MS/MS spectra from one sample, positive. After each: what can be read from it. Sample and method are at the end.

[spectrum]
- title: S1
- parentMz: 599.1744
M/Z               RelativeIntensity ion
135.044           1975              C8H7O2+
136.046           290
162.029           517
203.070           206
227.052           406               C8H12NaO6+
257.034           118
261.030           148
359.064           168
367.100           10000
368.104           1774
369.104           289
401.075           328
447.097           129
599.174           9736              C28H32NaO13+ precursor
Call: C28H32NaO13+; most likely C28H32O13 as [M+Na]+. No structure assigned. Eluted at 5.3 min.

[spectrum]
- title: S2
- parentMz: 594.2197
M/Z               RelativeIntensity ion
127.040           717
135.043           10000             C8H7O2+
136.045           999
137.055           548
173.059           823               C11H9O2+
184.079           548
187.060           773               C8H11O5+
203.070           3030              C12H11O3+
215.068           731
233.082           1259              C13H13O4+
245.065           759               C10H13O7+
367.099           6475
Call: C28H36NO13+; most likely C28H32O13 as [M+NH4]+. No structure assigned. Another ion of the same compound would help confirm this. Eluted at 5.3 min.

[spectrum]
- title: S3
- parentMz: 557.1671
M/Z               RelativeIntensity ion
109.027           2676              C6H5O2+
127.040           3162
135.043           1394              C8H7O2+
151.039           10000             C8H7O3+
185.058           5361              C12H9O2+
186.063           1305
187.061           3567              C8H11O5+
199.074           2620              C13H11O2+
305.080           2532              C19H13O4+
323.088           2179
335.091           3740              C20H15O5+
336.094           1366
337.106           1477              C20H17O5+
353.104           1594
Call: Best ion formula, uncertain: C28H29O12+. A better scan would help confirm this. Eluted at 5.4 min.

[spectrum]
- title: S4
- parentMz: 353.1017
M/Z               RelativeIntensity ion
135.044           10000             C8H7O2+
136.048           922
137.023           662               C7H5O3+
149.024           942               C8H5O3+
151.039           2861              C8H7O3+
173.060           633               C11H9O2+
185.059           2559              C12H9O2+
186.066           581
235.077           872
247.077           864
277.084           922               C18H13O3+ (C2H4O3 lost)
305.079           839               C19H13O4+ (CH4O2 lost)
323.089           787               C19H15O5+ (CH2O lost)
335.091           627               C20H15O5+ (H2O lost)
Call: The ion is C20H17O6+. Eluted at 5.4 min.
Candidates, with the chance of each: sesamolin, c1cc2c(cc1OC1OCC3C(c4ccc5c(c4)OCO5)OCC13)OCO2 as [M+H-H2O]+ (0.30) | c1cc2c(cc1C1OCC3=C1COC3c1ccc3c(c1)OCO3)OCO2 as [M+H]+ (0.15) | 4-Hydroxysesamin, OC1OC(c2ccc3c(c2)OCO3)C2COC(c3ccc4c(c3)OCO4)C12 as [M+H-H2O]+ (0.09) | Episesaminol, Oc1cc2c(cc1C1OCC3C(c4ccc5c(c4)OCO5)OCC13)OCO2 as [M+H-H2O]+ (0.06) | 4,5-bis(1,3-benzodioxol-5-ylmethyl)-3H-furan-2-one, O=C1CC(Cc2ccc3c(c2)OCO3)=C(Cc2ccc3c(c2)OCO3)O1 as [M+H]+ (0.06) | not listed (0.34)

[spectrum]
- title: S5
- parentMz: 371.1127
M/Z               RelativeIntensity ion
129.069           517               C10H9+
135.044           2378              C8H7O2+
149.023           10000             C8H5O3+
150.027           721
151.038           368
157.064           1083              C11H9O+
201.055           637               C12H9O3+
259.075           400               C18H11O2+
265.086           415               C17H13O3+
282.051           491
293.080           384
305.080           537               C19H13O4+ (CH6O3 lost)
317.082           460               C20H13O4+ (3 H2O lost)
323.091           413               C19H15O5+ (CH4O2 lost)
Call: [M+H]+ of C20H18O7; a weak lead is OC1OCC2C(c3ccc4c(c3)OCO4)OC(c3ccc4c(c3)OCO4)C12 or something close to it. Class: Furanoid lignans. Eluted at 5.4 min.
Candidates for C20H18O7 [M+H]+, with the chance of each: Sesaminone, O=C(c1ccc2c(c1)OCO2)C1COC(c2ccc3c(c2)OCO3)C1CO (0.15) | 4-Hydroxysesamin, OC1OC(c2ccc3c(c2)OCO3)C2COC(c3ccc4c(c3)OCO4)C12 (0.09) | paulownin, OC12COC(c3ccc4c(c3)OCO4)C1COC2c1ccc2c(c1)OCO2 (0.07) | OC1OCC2C(c3ccc4c(c3)OCO4)OC(c3ccc4c(c3)OCO4)C12 (0.03) | OC1(c2ccc3c(c2)OCO3)OCC2C(c3ccc4c(c3)OCO4)OCC21 (in silico) (0.03) | not listed (0.63)

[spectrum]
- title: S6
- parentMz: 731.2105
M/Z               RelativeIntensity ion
135.044           4006              C8H7O2+
173.059           1483              C11H9O2+
215.045           1654              C14H8NaO+
224.057           1755
233.065           2100              C9H13O7+
242.070           1705              C16H11NaO+•
299.074           1703
307.048           1576
308.080           1259              C20H13NaO2+•
374.092           1323
377.100           10000
378.103           2159
395.110           1654
457.080           1083
Call: Best ion formula, uncertain: C40H36NaO12+. Eluted at 6.4 min.

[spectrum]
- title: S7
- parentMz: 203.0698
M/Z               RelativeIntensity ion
105.034           881               C7H5O+ (C5H6O2 lost)
115.055           1670              C9H7+ (C3H4O3 lost)
129.070           831               C10H9+ (C2H2O3 lost)
135.043           10000             C8H7O2+ (C4H4O lost)
136.047           1209
155.055           538
172.049           615
173.062           853
185.052           706
Call: C12H11O3+; most likely C12H10O3 as [M+H]+. No structure assigned. Eluted at 6.6 min.

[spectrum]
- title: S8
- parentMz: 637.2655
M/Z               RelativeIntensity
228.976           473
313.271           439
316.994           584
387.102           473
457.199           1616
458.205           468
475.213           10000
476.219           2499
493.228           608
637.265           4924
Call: Formula candidates: C30H46NaO11S+, score 0.21. Mass differences fit C6H10O5 to 475.213, C6H12O6 to 457.199. Eluted at 7.0 min.

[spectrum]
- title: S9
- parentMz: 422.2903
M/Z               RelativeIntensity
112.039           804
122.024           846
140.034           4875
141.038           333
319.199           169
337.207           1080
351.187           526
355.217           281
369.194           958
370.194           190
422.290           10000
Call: Formula candidates: C24H40NO5+, score 0.30. Fragments with one fitting formula: 140.034 C6H6NO3+, 112.039 C5H6NO2+. Eluted at 7.4 min.

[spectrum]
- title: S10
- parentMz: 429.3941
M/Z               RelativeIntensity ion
67.055            488
81.071            361
83.087            745
107.084           282
109.101           10000             C8H13+
110.104           1178
127.112           394
147.116           318
184.071           401
267.270           517               C18H35O+
409.345           712
427.357           4370
Call: Best ion formula, uncertain: C26H53O4+. Eluted at 9.8 min.

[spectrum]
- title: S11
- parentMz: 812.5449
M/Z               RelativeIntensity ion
146.981           3796
184.072           10000             C5H15NO4P+
502.331           8325              C26H49NO6P+
503.336           1990
504.344           6348              C26H51NO6P+
505.348           2661
601.516           2303              C39H69O4+
603.532           1589              C39H71O4+
625.513           2529
626.516           1887              C40H68NO4+
749.496           2559              C42H72NO8P+•
750.515           2026
808.571           2485
809.579           4453
Call: Likely the lipid PC 36:5;O2 (C44H78NO10P, [M+H]+). Eluted at 10.4 min.

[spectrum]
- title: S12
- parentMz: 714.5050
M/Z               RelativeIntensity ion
95.086            185
109.101           252
135.116           180
239.238           381
265.251           540               C18H33O+
308.294           441               C20H38NO+
313.276           282
339.290           314
573.489           1292              C37H65O4+
574.492           595
575.499           278
577.520           10000             C37H69O4+
578.523           2168
711.429           226
Call: Best ion formula, uncertain: C39H73NO8P+. Eluted at 10.5 min.

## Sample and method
Source given for the study: food metagenome
Acquired on: maXis
Sample metadata: material: Roasted Sesame Seed
Dataset: GFOP - subsets - Qemistree
